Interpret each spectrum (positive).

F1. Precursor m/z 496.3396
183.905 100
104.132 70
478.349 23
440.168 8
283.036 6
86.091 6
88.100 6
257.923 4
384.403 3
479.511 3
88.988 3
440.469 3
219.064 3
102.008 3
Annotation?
Ion formula probably C24H51NO7P+. Much of the strong signal is not assigned to this ion. RT = 52.4 min

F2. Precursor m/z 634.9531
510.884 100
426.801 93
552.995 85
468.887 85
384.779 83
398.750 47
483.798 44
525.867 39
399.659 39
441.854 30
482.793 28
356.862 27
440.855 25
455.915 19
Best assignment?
Likely inorganic or metal-containing ion. Estimated probability 0.65. RT = 52.4 min

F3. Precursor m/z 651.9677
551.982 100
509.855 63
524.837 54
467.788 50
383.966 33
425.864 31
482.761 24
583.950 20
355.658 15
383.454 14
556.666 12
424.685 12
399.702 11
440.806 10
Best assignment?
Likely inorganic or metal-containing ion. Estimated probability 0.65. RT = 52.3 min

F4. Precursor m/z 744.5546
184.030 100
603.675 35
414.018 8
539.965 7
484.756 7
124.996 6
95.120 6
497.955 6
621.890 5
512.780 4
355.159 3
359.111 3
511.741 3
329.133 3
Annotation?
Likely formula C41H78NO8P ([M+H]+, ion C41H79NO8P+). Class: Glycerophospholipids. Estimated probability 0.74. RT = 52.4 min

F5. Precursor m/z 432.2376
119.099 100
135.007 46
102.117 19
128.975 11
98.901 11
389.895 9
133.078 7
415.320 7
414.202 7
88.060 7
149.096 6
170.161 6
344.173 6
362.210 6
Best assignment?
Ion formula probably C24H34NO6+. A better scan would help confirm this. Much of the strong signal is not assigned to this ion. RT = 52.4 min

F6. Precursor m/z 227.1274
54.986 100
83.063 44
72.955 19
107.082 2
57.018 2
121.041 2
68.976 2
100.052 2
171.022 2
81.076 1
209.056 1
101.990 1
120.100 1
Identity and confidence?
Ion formula probably C12H19O4+. A better scan would help confirm this. Much of the strong signal is not assigned to this ion. RT = 52.4 min

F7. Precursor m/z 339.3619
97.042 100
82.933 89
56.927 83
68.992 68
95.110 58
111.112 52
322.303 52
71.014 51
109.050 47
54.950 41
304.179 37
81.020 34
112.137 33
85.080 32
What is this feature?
Unassigned. RT = 52.3 min

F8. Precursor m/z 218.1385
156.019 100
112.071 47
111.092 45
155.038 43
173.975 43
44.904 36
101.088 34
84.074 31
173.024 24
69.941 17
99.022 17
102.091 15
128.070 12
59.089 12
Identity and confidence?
Ion formula probably C10H20NO4+. Much of the strong signal is not assigned to this ion. RT = 52.4 min

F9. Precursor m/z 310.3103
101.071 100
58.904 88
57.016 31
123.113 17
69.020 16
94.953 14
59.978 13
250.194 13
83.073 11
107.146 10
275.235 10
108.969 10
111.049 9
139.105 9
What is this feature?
Ion formula probably C20H40NO+. Much of the strong signal is not assigned to this ion. RT = 52.3 min

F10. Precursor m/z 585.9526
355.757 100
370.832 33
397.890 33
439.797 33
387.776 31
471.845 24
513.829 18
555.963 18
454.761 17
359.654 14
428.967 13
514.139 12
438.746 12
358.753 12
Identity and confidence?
Likely inorganic or metal-containing ion. Estimated probability 0.65. RT = 52.3 min

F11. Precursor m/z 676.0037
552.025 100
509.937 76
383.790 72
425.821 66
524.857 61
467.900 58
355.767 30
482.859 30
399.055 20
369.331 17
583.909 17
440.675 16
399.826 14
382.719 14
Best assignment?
Likely inorganic or metal-containing ion. Estimated probability 0.65. RT = 52.4 min

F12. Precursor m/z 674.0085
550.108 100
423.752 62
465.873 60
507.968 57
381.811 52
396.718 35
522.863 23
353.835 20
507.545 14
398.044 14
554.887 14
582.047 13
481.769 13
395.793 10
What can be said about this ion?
Likely inorganic or metal-containing ion. Estimated probability 0.65. RT = 52.3 min

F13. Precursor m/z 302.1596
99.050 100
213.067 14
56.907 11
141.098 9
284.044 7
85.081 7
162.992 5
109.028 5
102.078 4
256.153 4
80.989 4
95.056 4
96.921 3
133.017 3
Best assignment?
The ion is C14H24NO6+. A better scan would help confirm this. Much of the strong signal is not assigned to this ion. RT = 52.4 min

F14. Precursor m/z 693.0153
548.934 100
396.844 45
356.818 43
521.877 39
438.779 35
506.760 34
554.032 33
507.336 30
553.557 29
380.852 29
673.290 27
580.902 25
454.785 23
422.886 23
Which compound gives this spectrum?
Likely inorganic or metal-containing ion. Estimated probability 0.65. RT = 52.3 min

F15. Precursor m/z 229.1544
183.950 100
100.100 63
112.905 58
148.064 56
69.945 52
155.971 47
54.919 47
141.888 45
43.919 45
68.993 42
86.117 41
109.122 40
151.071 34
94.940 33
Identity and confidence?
Ion formula probably C11H21N2O3+. A better scan would help confirm this. Much of the strong signal is not assigned to this ion. RT = 52.4 min

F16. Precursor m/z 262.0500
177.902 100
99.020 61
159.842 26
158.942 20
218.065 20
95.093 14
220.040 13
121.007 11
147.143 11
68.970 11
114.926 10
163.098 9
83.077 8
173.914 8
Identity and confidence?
Mass differences fit C2H2O to 220.040. RT = 52.3 min

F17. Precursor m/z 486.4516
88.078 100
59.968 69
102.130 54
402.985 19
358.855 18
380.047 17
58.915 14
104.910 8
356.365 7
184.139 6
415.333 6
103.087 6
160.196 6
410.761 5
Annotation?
Ion formula probably C29H60NO4+. Much of the strong signal is not assigned to this ion. RT = 52.3 min

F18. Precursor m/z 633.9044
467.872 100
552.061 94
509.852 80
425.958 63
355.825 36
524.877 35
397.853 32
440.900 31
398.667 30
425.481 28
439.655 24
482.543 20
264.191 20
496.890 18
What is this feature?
Likely inorganic or metal-containing ion. Estimated probability 0.65. RT = 52.3 min

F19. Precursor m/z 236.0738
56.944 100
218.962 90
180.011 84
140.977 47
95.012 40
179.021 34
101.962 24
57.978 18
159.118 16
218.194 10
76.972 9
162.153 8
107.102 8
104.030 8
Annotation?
Mass differences fit C4H8 to 180.011. RT = 52.3 min

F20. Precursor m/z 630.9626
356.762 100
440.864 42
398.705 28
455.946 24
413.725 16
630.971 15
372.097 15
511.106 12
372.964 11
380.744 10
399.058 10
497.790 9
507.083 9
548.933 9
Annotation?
Likely inorganic or metal-containing ion. Estimated probability 0.65. RT = 52.3 min

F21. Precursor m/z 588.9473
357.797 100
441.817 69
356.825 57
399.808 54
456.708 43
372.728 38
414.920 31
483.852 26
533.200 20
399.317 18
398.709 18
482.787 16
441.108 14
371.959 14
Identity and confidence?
Likely inorganic or metal-containing ion. Estimated probability 0.65. RT = 52.3 min

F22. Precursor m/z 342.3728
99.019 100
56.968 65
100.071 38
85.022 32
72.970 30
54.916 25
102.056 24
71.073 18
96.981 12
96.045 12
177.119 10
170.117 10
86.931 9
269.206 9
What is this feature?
Not annotated. RT = 52.3 min

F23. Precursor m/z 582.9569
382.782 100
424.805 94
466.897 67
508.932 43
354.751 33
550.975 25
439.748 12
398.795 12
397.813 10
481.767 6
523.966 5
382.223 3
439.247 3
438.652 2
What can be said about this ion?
Likely inorganic or metal-containing ion. Estimated probability 0.65. RT = 52.4 min

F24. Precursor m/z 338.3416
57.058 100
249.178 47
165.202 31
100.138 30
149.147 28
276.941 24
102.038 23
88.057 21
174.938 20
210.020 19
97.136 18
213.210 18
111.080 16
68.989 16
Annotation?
Ion formula probably C22H44NO+. Much of the strong signal is not assigned to this ion. RT = 52.4 min

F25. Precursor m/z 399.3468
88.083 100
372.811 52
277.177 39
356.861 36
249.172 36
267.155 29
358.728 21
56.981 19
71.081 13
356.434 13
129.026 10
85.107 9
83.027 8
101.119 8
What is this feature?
Ion formula probably C24H47O4+. Much of the strong signal is not assigned to this ion. RT = 52.3 min

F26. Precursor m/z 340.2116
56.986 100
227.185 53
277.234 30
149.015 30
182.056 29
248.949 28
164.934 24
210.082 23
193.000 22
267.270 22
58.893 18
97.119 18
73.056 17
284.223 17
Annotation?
Ion formula probably C18H30NO5+. RT = 52.4 min

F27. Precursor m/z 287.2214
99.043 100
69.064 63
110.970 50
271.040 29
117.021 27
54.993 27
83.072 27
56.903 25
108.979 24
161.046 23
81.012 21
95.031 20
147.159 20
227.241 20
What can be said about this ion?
Ion formula probably C16H31O4+. Much of the strong signal is not assigned to this ion. RT = 52.4 min

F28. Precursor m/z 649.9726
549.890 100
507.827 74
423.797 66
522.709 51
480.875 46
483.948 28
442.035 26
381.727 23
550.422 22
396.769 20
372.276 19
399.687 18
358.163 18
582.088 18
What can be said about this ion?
Likely inorganic or metal-containing ion. Estimated probability 0.65. RT = 52.4 min

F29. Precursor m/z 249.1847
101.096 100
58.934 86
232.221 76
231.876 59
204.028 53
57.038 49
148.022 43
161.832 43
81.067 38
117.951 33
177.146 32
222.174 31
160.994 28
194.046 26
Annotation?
Ion formula probably C16H25O2+. Much of the strong signal is not assigned to this ion. RT = 52.3 min

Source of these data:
Species: Homo sapiens
MS platform: Orbitrap Eclipse
Study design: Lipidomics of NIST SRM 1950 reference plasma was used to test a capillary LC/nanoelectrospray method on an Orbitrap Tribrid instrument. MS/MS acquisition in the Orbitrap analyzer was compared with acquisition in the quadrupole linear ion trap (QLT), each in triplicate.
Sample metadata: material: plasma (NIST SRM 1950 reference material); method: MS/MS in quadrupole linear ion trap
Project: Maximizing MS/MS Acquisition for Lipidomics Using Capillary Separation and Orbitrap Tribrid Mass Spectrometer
